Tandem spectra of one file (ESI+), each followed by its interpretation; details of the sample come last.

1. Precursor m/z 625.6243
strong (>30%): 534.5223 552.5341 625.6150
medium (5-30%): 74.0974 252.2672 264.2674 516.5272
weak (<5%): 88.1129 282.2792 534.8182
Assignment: By mass alone: 74.0974 C4H12N+. Tentative formulas, best first: C39H81N2O3+, score 0.40. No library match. Elutes at 429 s.

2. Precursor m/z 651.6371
strong (>30%): 264.2671 [C18H34N+] 534.5209 [C35H68NO2+] 552.5363 [C35H70NO3+ (C6H13N lost)]
medium (5-30%): 282.2766 334.2428 335.2448 516.5102 651.6358 [C41H83N2O3+ precursor]
weak (<5%): 252.2701
Assignment: Probably Cer 41:2;O2, C41H79NO3, as [M+NH4]+. (p = 0.90). Elutes at 429 s.

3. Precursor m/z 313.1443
strong (>30%): 91.0546 [C7H7+] 149.0232 [C8H5O3+] 205.0840 313.1448 [C19H21O4+ precursor]
medium (5-30%): 239.0651
weak (<5%): 65.0411 253.0149
Assignment: [M+H]+ of C19H20O4; probably Benzyl butyl phthalate, CCCCOC(=O)c1ccccc1C(=O)OCc1ccccc1 or a near isomer. Class: Benzene and substituted derivatives. (p = 0.81). Elutes at 454 s.
Candidates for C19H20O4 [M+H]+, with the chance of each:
  Benzyl butyl phthalate, CCCCOC(=O)c1ccccc1C(=O)OCc1ccccc1: 0.45
  not listed: 0.55

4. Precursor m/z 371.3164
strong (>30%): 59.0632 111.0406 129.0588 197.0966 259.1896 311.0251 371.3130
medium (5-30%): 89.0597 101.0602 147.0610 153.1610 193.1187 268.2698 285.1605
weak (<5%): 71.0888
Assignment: Composition C22H43O4+; not identified further. Elutes at 454 s.

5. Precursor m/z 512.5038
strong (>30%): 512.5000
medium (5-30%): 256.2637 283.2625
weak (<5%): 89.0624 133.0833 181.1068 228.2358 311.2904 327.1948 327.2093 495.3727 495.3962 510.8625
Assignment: Tentative formulas, best first: C32H66NO3+, score 0.37. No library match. Elutes at 454 s.

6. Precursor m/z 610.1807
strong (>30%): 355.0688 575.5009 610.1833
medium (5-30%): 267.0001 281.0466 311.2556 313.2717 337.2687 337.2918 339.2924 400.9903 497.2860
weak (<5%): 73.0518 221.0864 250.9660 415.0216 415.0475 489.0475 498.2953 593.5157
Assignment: Reads as siloxane background ion. (p = 0.95). Elutes at 454 s.

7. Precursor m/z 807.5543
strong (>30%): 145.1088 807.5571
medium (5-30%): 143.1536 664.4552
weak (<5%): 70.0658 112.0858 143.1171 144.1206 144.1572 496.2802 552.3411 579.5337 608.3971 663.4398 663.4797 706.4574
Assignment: By mass alone: 143.1536 C8H19N2+, 70.0658 C4H8N+. No confident formula. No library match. Elutes at 458 s.

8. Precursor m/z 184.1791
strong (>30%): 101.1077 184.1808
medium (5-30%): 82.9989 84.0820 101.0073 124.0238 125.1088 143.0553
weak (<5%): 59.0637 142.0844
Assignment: No confident formula. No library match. Elutes at 468 s.

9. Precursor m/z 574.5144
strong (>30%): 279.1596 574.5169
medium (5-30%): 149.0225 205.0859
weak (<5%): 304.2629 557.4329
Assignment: Composition C35H69NNaO3+; not identified further. This ion alone may not settle the call. Elutes at 468 s.

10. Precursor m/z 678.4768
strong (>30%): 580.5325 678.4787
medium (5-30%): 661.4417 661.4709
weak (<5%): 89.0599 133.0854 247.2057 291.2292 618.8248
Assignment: Ion formula probably C35H68NO11+. The call may need more than this one scan. Elutes at 483 s.

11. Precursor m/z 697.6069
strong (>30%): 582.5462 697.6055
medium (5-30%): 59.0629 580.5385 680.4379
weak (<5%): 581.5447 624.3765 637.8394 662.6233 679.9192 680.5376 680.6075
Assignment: Reads as inorganic or metal-containing ion. (p = 0.80). Elutes at 522 s.

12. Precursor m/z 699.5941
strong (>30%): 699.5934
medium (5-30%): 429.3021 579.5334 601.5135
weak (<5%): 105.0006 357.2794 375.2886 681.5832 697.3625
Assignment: Reads as inorganic or metal-containing ion. (p = 0.80). Elutes at 544 s.

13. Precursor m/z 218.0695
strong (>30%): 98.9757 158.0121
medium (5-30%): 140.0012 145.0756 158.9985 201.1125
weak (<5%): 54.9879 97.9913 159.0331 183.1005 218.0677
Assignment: Probably not a sample metabolite as such: calcium adduct ion, CaC7H16NO4+. (p = 0.62). Elutes at 575 s.

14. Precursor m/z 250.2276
strong (>30%): 124.0864 [C6H10N3+] 166.1332 [C9H16N3+ (C6H12 lost)] 208.1805 [C12H22N3+ (C3H6 lost)] 250.2274 [C15H28N3+ precursor]
weak (<5%): 84.0833 107.0608 108.0807 123.0796 125.1079 [C7H13N2+] 132.1366 148.9452 165.1253 166.0983 167.1538 [C10H19N2+ (C5H9N lost)] 208.1410 215.0950 215.1274 233.1420 233.1741
Assignment: C15H28N3+; most likely C15H27N3 as [M+H]+. No structure assigned. (p = 0.85). Elutes at 580 s.

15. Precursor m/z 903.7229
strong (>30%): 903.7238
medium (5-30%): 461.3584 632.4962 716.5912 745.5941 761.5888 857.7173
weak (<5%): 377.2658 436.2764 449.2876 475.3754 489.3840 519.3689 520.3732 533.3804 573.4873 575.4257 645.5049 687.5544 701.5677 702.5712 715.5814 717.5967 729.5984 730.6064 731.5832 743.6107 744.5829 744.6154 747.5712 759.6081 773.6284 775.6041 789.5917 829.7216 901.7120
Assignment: Precursor loses CH2O2 to 857.7173, C2H2O3 to 829.7216. No confident formula. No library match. Elutes at 601 s.

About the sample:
Material: lipid standards
Run type: standard
Method: QTOF positive mode
Dataset: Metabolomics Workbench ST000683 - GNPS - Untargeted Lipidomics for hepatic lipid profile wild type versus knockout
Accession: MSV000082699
